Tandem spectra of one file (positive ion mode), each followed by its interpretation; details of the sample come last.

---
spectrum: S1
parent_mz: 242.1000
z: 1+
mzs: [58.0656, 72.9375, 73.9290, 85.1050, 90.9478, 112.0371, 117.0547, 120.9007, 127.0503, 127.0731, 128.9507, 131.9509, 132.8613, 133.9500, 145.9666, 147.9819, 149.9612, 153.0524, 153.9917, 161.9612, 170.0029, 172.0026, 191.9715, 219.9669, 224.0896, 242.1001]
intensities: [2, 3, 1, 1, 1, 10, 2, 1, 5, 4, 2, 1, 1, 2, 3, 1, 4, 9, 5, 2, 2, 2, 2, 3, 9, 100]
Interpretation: [M+Na]+ of C9H17NO5; best candidate, uncertain: pantothenic acid, CC(C)(CO)C(O)C(=O)NCCC(=O)O. Eluted at 31 s.

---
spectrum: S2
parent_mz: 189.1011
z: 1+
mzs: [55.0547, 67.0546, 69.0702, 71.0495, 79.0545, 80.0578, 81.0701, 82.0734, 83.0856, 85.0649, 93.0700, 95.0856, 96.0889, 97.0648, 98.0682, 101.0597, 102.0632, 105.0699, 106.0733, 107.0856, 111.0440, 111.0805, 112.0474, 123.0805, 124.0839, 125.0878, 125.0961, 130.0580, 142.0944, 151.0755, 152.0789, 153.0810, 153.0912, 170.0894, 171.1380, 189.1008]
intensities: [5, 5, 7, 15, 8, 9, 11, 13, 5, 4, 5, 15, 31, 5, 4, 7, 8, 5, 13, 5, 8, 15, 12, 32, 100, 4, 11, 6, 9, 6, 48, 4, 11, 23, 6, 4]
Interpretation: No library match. Formula: undetermined. Small ions: 125.0961 C8H13O+, 123.0805 C8H11O+, 111.0805 C7H11O+, 107.0856 C8H11+, 105.0699 C8H9+, 95.0856 C7H11+, 83.0856 C6H11+, 81.0701 C6H9+, 79.0545 C6H7+, 71.0495 C4H7O+, 69.0702 C5H9+, 67.0546 C5H7+, 55.0547 C4H7+. Eluted at 128 s.

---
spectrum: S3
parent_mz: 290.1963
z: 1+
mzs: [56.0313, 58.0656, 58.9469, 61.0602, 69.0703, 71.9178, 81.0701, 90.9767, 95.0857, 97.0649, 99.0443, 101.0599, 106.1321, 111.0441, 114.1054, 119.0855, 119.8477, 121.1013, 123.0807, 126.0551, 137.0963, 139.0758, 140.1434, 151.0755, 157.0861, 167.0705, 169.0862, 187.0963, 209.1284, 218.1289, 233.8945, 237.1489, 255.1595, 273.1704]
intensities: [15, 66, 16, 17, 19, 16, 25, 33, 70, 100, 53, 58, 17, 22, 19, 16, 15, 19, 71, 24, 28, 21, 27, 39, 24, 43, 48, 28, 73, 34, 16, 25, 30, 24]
ann: [null, "C3H8N+", null, null, "C5H9+", null, "C6H9+", null, "C7H11+", "C6H9O+", "C5H7O2+", "C5H9O2+", null, "C6H7O2+", null, "C9H11+", null, "C9H13+", "C8H11O+", "C6H8NO2+", "C9H13O+", "C8H11O2+", "C9H18N+", "C9H11O2+", "C8H13O3+", null, null, "C9H15O4+", null, null, null, "C14H21O3+ loss of 2 H2O + NH3", "C14H23O4+ loss of H2O + NH3", "C14H25O5+ loss of NH3"]
Interpretation: Tentative composition C14H28NO5+. Eluted at 183 s.

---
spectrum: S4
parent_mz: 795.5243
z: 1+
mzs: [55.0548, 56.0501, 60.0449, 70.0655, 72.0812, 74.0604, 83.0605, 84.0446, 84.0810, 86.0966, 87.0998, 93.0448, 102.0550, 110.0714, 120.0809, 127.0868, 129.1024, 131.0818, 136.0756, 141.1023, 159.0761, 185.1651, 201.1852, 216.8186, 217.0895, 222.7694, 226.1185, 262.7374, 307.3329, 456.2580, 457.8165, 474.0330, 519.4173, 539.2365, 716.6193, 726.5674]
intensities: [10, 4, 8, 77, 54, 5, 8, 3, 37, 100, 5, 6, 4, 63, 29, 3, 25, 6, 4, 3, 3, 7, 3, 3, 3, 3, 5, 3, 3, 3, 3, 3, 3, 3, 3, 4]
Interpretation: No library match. Formula: undetermined. Small ions: 131.0818 C5H11N2O2+, 129.1024 C6H13N2O+, 120.0809 C8H10N+, 110.0714 C5H8N3+, 93.0448 C5H5N2+, 86.0966 C5H12N+, 84.0810 C5H10N+, 83.0605 C4H7N2+, 74.0604 C3H8NO+, 72.0812 C4H10N+, 70.0655 C4H8N+, 60.0449 C2H6NO+, 55.0548 C4H7+. Possible markers: 120.0809 (phenylalanine immonium), 110.0714 (histidine immonium), 86.0966 (leucine or isoleucine immonium). Eluted at 212 s.

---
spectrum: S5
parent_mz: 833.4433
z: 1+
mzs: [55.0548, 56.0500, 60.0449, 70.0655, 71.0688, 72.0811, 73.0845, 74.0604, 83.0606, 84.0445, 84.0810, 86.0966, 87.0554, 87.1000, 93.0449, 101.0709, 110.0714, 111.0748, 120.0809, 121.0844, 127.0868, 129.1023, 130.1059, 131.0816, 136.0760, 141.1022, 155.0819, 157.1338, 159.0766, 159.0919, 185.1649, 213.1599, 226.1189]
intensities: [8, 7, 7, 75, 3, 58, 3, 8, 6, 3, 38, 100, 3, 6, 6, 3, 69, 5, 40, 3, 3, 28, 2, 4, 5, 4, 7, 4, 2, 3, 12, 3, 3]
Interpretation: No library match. Formula: undetermined. Small ions: 155.0819 C7H11N2O2+, 136.0760 C8H10NO+, 129.1023 C6H13N2O+, 120.0809 C8H10N+, 110.0714 C5H8N3+, 93.0449 C5H5N2+, 86.0966 C5H12N+, 84.0810 C5H10N+, 83.0606 C4H7N2+, 74.0604 C3H8NO+, 72.0811 C4H10N+, 70.0655 C4H8N+, 60.0449 C2H6NO+, 56.0500 C3H6N+, 55.0548 C4H7+. Possible markers: 120.0809 (phenylalanine immonium), 110.0714 (histidine immonium), 86.0966 (leucine or isoleucine immonium). Eluted at 221 s.

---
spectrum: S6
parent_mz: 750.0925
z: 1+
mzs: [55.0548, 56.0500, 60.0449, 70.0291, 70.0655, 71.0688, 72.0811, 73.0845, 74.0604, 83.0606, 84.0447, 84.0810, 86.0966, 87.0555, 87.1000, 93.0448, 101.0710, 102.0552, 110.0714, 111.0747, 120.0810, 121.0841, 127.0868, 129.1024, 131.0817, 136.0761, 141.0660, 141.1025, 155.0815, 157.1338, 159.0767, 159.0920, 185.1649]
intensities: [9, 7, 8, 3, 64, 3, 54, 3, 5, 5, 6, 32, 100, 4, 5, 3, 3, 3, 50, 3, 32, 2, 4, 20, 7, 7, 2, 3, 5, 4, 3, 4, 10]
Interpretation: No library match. Formula: undetermined. Small ions: 155.0815 C7H11N2O2+, 136.0761 C8H10NO+, 131.0817 C5H11N2O2+, 129.1024 C6H13N2O+, 120.0810 C8H10N+, 110.0714 C5H8N3+, 86.0966 C5H12N+, 84.0810 C5H10N+, 84.0447 C4H6NO+, 83.0606 C4H7N2+, 72.0811 C4H10N+, 70.0655 C4H8N+, 60.0449 C2H6NO+. Possible markers: 120.0810 (phenylalanine immonium), 110.0714 (histidine immonium), 86.0966 (leucine or isoleucine immonium). Eluted at 223 s.

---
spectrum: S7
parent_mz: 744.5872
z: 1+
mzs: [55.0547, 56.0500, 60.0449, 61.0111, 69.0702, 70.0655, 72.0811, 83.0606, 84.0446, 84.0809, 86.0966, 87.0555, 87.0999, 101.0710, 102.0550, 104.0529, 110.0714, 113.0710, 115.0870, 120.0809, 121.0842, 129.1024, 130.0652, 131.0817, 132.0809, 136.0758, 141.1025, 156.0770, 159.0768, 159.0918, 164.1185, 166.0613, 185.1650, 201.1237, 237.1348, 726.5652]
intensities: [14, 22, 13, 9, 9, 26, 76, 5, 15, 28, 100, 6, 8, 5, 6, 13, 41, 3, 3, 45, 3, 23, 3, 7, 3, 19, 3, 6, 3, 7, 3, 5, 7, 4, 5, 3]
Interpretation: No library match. Formula: undetermined. Small ions: 159.0918 C10H11N2+, 156.0770 C6H10N3O2+, 136.0758 C8H10NO+, 131.0817 C5H11N2O2+, 129.1024 C6H13N2O+, 120.0809 C8H10N+, 110.0714 C5H8N3+, 102.0550 C4H8NO2+, 87.0555 C3H7N2O+, 86.0966 C5H12N+, 84.0809 C5H10N+, 84.0446 C4H6NO+, 72.0811 C4H10N+, 70.0655 C4H8N+, 69.0702 C5H9+, 60.0449 C2H6NO+, 56.0500 C3H6N+, 55.0547 C4H7+. Possible markers: 136.0758 (tyrosine immonium), 120.0809 (phenylalanine immonium), 110.0714 (histidine immonium). Eluted at 229 s.

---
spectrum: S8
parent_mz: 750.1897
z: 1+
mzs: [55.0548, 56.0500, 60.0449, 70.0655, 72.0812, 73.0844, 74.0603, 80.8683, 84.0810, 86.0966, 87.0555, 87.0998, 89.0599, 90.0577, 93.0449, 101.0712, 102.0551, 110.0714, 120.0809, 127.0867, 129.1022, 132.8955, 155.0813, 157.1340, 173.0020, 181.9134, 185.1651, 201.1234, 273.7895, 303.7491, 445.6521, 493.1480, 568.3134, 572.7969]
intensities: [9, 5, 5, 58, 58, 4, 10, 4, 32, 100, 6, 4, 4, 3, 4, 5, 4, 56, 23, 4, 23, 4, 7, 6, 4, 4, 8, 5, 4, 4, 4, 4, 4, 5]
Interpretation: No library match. Formula: undetermined. Small ions: 157.1340 C8H17N2O+, 155.0813 C7H11N2O2+, 129.1022 C6H13N2O+, 120.0809 C8H10N+, 110.0714 C5H8N3+, 87.0555 C3H7N2O+, 86.0966 C5H12N+, 84.0810 C5H10N+, 74.0603 C3H8NO+, 72.0812 C4H10N+, 70.0655 C4H8N+, 56.0500 C3H6N+. Possible markers: 120.0809 (phenylalanine immonium), 110.0714 (histidine immonium), 86.0966 (leucine or isoleucine immonium). Eluted at 236 s.

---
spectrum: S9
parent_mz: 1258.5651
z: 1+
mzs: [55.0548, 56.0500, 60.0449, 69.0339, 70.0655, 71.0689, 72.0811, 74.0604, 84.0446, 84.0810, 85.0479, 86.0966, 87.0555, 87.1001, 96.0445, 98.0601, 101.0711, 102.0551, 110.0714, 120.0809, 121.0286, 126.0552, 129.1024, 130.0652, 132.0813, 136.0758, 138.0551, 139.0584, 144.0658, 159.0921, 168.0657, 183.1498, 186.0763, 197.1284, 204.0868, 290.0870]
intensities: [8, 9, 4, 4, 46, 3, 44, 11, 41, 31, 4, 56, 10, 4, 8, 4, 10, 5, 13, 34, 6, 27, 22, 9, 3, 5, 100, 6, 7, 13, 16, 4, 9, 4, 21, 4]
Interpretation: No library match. Formula: undetermined. Small ions: 168.0657 C8H10NO3+, 159.0921 C10H11N2+, 144.0658 C6H10NO3+, 138.0551 C7H8NO2+, 136.0758 C8H10NO+, 130.0652 C9H8N+, 129.1024 C6H13N2O+, 126.0552 C6H8NO2+, 120.0809 C8H10N+, 110.0714 C5H8N3+, 101.0711 C4H9N2O+, 96.0445 C5H6NO+, 87.0555 C3H7N2O+, 86.0966 C5H12N+, 84.0810 C5H10N+, 84.0446 C4H6NO+, 74.0604 C3H8NO+, 72.0811 C4H10N+, 70.0655 C4H8N+, 55.0548 C4H7+. Possible markers: 120.0809 (phenylalanine immonium), 86.0966 (leucine or isoleucine immonium), 84.0810 (lysine or pipecolate immonium). Eluted at 241 s.

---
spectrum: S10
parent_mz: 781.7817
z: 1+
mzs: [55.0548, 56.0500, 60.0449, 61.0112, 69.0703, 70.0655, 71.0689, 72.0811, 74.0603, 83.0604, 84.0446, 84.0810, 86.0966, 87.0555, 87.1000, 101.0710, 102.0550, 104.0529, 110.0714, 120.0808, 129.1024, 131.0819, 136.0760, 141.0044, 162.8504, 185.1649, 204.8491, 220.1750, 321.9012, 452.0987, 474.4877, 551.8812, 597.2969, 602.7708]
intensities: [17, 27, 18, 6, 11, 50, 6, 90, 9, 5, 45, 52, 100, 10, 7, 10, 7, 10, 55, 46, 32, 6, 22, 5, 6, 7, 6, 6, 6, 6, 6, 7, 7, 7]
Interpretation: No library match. Formula: undetermined. Small ions: 136.0760 C8H10NO+, 131.0819 C5H11N2O2+, 129.1024 C6H13N2O+, 120.0808 C8H10N+, 110.0714 C5H8N3+, 102.0550 C4H8NO2+, 101.0710 C4H9N2O+, 87.0555 C3H7N2O+, 86.0966 C5H12N+, 84.0810 C5H10N+, 84.0446 C4H6NO+, 83.0604 C4H7N2+, 74.0603 C3H8NO+, 72.0811 C4H10N+, 70.0655 C4H8N+, 69.0703 C5H9+, 60.0449 C2H6NO+, 56.0500 C3H6N+. Possible markers: 136.0760 (tyrosine immonium), 120.0808 (phenylalanine immonium), 110.0714 (histidine immonium). Eluted at 243 s.

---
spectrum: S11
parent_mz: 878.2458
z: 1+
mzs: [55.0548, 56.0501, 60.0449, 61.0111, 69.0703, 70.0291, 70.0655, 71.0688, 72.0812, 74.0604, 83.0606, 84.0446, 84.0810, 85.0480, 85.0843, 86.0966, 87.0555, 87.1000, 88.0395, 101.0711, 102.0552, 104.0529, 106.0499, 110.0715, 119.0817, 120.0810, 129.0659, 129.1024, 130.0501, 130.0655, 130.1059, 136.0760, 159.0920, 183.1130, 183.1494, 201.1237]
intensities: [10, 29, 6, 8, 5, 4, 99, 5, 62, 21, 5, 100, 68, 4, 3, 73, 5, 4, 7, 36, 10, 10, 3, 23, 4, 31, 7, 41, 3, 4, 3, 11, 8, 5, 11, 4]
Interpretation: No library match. Formula: undetermined. Small ions: 159.0920 C10H11N2+, 136.0760 C8H10NO+, 129.1024 C6H13N2O+, 129.0659 C5H9N2O2+, 120.0810 C8H10N+, 110.0715 C5H8N3+, 102.0552 C4H8NO2+, 101.0711 C4H9N2O+, 88.0395 C3H6NO2+, 86.0966 C5H12N+, 84.0810 C5H10N+, 84.0446 C4H6NO+, 74.0604 C3H8NO+, 72.0812 C4H10N+, 70.0655 C4H8N+, 60.0449 C2H6NO+. Possible markers: 120.0810 (phenylalanine immonium), 110.0715 (histidine immonium), 86.0966 (leucine or isoleucine immonium). Eluted at 251 s.

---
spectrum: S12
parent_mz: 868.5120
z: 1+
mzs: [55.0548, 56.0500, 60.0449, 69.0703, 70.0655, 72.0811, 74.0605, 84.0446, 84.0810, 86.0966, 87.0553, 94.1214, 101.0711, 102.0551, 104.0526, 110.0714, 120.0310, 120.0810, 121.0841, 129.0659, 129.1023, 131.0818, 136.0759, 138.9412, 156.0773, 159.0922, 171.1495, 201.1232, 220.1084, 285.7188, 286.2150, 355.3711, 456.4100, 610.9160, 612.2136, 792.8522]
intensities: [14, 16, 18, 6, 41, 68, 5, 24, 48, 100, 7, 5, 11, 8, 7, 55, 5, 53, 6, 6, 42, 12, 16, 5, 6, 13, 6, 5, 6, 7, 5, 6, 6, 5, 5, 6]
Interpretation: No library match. Formula: undetermined. Small ions: 171.1495 C9H19N2O+, 159.0922 C10H11N2+, 156.0773 C6H10N3O2+, 136.0759 C8H10NO+, 131.0818 C5H11N2O2+, 129.1023 C6H13N2O+, 129.0659 C5H9N2O2+, 120.0810 C8H10N+, 110.0714 C5H8N3+, 102.0551 C4H8NO2+, 101.0711 C4H9N2O+, 87.0553 C3H7N2O+, 86.0966 C5H12N+, 84.0810 C5H10N+, 84.0446 C4H6NO+, 74.0605 C3H8NO+, 72.0811 C4H10N+, 70.0655 C4H8N+, 69.0703 C5H9+, 60.0449 C2H6NO+, 56.0500 C3H6N+, 55.0548 C4H7+. Possible markers: 136.0759 (tyrosine immonium), 120.0810 (phenylalanine immonium), 110.0714 (histidine immonium). Eluted at 252 s.

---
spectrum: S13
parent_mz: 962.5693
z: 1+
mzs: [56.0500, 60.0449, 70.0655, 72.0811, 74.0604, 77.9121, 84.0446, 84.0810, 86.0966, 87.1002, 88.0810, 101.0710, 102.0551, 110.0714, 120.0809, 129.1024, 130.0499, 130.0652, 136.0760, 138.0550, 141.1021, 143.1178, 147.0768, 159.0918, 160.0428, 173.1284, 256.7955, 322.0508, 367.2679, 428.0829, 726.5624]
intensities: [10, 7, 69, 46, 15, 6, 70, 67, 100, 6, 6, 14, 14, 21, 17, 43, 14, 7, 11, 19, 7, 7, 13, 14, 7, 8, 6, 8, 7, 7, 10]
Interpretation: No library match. Formula: undetermined. Small ions: 173.1284 C8H17N2O2+, 159.0918 C10H11N2+, 147.0768 C5H11N2O3+, 143.1178 C7H15N2O+, 141.1021 C7H13N2O+, 138.0550 C7H8NO2+, 136.0760 C8H10NO+, 130.0652 C9H8N+, 130.0499 C5H8NO3+, 129.1024 C6H13N2O+, 120.0809 C8H10N+, 110.0714 C5H8N3+, 102.0551 C4H8NO2+, 101.0710 C4H9N2O+, 86.0966 C5H12N+, 84.0810 C5H10N+, 84.0446 C4H6NO+, 74.0604 C3H8NO+, 72.0811 C4H10N+, 70.0655 C4H8N+, 60.0449 C2H6NO+, 56.0500 C3H6N+. Possible markers: 120.0809 (phenylalanine immonium), 110.0714 (histidine immonium), 86.0966 (leucine or isoleucine immonium). Eluted at 254 s.

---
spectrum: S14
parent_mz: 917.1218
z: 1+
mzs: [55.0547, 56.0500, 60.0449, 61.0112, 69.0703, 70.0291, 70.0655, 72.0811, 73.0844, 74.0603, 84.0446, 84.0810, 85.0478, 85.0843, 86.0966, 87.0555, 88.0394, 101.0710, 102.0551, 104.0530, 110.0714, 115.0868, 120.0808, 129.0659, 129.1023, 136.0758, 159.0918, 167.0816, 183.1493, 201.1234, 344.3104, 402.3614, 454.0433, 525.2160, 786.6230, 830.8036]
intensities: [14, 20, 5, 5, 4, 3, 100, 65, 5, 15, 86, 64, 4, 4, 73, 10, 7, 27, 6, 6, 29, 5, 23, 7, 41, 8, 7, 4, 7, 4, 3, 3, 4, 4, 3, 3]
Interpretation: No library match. Formula: undetermined. Small ions: 159.0918 C10H11N2+, 136.0758 C8H10NO+, 129.1023 C6H13N2O+, 129.0659 C5H9N2O2+, 120.0808 C8H10N+, 110.0714 C5H8N3+, 102.0551 C4H8NO2+, 101.0710 C4H9N2O+, 88.0394 C3H6NO2+, 87.0555 C3H7N2O+, 86.0966 C5H12N+, 84.0810 C5H10N+, 84.0446 C4H6NO+, 74.0603 C3H8NO+, 72.0811 C4H10N+, 70.0655 C4H8N+, 56.0500 C3H6N+, 55.0547 C4H7+. Possible markers: 120.0808 (phenylalanine immonium), 110.0714 (histidine immonium), 86.0966 (leucine or isoleucine immonium). Eluted at 258 s.

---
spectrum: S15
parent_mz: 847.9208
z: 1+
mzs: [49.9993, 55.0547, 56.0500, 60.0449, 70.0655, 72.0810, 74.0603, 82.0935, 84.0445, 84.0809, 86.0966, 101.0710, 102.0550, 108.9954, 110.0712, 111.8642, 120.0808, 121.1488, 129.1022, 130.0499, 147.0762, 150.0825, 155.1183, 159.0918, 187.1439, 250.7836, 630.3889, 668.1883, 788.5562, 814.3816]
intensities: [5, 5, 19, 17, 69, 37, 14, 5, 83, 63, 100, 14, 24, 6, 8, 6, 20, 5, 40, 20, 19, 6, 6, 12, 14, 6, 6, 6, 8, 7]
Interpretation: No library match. Formula: undetermined. Small ions: 159.0918 C10H11N2+, 155.1183 C8H15N2O+, 147.0762 C5H11N2O3+, 130.0499 C5H8NO3+, 129.1022 C6H13N2O+, 120.0808 C8H10N+, 110.0712 C5H8N3+, 102.0550 C4H8NO2+, 101.0710 C4H9N2O+, 86.0966 C5H12N+, 84.0809 C5H10N+, 84.0445 C4H6NO+, 74.0603 C3H8NO+, 72.0810 C4H10N+, 70.0655 C4H8N+, 60.0449 C2H6NO+, 56.0500 C3H6N+, 55.0547 C4H7+. Possible markers: 120.0808 (phenylalanine immonium), 86.0966 (leucine or isoleucine immonium), 84.0809 (lysine or pipecolate immonium). Eluted at 270 s.

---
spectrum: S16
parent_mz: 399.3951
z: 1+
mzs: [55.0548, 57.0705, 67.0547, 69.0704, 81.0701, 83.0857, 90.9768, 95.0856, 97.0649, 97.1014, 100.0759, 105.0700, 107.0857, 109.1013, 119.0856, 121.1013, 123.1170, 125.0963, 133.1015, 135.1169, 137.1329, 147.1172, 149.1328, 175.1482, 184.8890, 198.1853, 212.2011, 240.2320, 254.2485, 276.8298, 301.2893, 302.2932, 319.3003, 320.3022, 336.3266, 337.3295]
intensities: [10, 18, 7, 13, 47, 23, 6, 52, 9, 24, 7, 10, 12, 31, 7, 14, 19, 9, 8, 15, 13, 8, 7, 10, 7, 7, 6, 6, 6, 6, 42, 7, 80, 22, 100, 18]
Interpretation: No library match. Tentative formulas, best first: C24H51N2O2+ (score 0.23, explains 68%). Small ions: 149.1328 C11H17+, 147.1172 C11H15+, 137.1329 C10H17+, 135.1169 C10H15+, 133.1015 C10H13+, 125.0963 C8H13O+, 123.1170 C9H15+, 121.1013 C9H13+, 119.0856 C9H11+, 109.1013 C8H13+, 107.0857 C8H11+, 105.0700 C8H9+, 100.0759 C5H10NO+, 97.1014 C7H13+, 97.0649 C6H9O+, 95.0856 C7H11+, 83.0857 C6H11+, 81.0701 C6H9+, 69.0704 C5H9+, 67.0547 C5H7+. Eluted at 362 s.

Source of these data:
Sample origin: Mus musculus
Mass spectrometer: Q Exactive
Study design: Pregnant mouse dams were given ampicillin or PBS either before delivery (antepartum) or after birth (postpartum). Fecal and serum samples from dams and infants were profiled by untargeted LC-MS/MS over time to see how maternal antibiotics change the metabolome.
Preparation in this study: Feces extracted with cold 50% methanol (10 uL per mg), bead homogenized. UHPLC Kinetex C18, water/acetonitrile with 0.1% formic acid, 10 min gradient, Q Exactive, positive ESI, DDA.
Material: serum
Method: C18 positive mode DDA Q Exactive
Data set: Maternal Infant Mouse Antibiotics
